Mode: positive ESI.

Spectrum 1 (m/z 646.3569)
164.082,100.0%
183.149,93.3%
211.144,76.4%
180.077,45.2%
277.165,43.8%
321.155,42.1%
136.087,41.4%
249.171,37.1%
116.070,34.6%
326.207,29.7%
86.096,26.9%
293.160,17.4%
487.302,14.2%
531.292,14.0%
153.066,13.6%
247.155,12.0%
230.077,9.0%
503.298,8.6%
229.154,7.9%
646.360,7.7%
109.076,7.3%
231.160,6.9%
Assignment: By mass alone: 136.087 C7H10N3+, 116.070 C5H10NO2+, 109.076 C6H9N2+, 86.096 C5H12N+. tR 2.6 min.

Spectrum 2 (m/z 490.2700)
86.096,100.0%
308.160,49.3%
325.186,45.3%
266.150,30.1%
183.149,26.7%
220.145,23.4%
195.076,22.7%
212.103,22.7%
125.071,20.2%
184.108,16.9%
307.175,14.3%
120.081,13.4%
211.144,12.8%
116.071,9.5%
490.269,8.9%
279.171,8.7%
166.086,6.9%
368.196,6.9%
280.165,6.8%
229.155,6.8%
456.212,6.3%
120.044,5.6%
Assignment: By mass alone: 120.081 C8H10N+, 116.071 C5H10NO2+, 86.096 C5H12N+. tR 2.5 min.

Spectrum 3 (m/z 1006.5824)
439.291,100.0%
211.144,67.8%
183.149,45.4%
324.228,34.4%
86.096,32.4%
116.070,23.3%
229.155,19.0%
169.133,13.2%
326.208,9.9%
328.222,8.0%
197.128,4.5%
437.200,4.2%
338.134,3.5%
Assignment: By mass alone: 116.070 C5H10NO2+, 86.096 C5H12N+. tR 2.5 min.

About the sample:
Organism or sample type: Pseudomonas
Acquired on: Q Exactive
Dataset: Fractions Pseudomonas
MassIVE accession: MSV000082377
